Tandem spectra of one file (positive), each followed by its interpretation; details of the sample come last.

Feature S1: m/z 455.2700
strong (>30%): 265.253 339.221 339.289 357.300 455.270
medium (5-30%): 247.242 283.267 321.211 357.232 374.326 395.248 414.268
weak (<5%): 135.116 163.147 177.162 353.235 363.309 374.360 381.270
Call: Candidate ion formulas, none certain: C21H45O6P2+ (score 0.58, explains 84%). If right, neutral C21H44O6P2, [M+H]+. Under C21H45O6P2+: peaks explained: 339.289 C21H39O3+, 339.221 C16H37O3P2+. Losses from the precursor: C2H4O2 to 395.248. Retention time: 2.9 min.

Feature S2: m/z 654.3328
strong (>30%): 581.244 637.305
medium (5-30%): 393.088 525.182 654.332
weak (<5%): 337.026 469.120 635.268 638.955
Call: Peaks explained: 637.305 C33H51O8P2+, 581.244 C29H43O8P2+, 525.182 C25H35O8P2+, 393.088 C15H23O8P2+. [M+NH4]+ of C33H50O8P2; best candidate, uncertain: CC(C)(C)c1ccc(OP2(=O)OCC3(CO2)COP(=O)(Oc2ccc(C(C)(C)C)cc2C(C)(C)C)OC3)c(C(C)(C)C)c1. Retention time: 2.8 min.
Structure candidates for C33H50O8P2 [M+NH4]+, most likely first: CC(C)(C)c1ccc(OP2(=O)OCC3(CO2)COP(=O)(Oc2ccc(C(C)(C)C)cc2C(C)(C)C)OC3)c(C(C)(C)C)c1 (0.63); not listed (0.37)

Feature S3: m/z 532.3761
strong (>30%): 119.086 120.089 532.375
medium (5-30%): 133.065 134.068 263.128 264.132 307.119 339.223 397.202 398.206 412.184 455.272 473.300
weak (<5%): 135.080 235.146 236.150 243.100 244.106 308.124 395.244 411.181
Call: Losses from the precursor: C3H9N to 473.300. Small ions: 119.086 C9H11+. Retention time: 2.9 min.

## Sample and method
Organism or sample type: Mus musculus
Sample: treatment: maternal Mediterranean high-fat diet, no BPA; material: plasma; time: 10 months
Study: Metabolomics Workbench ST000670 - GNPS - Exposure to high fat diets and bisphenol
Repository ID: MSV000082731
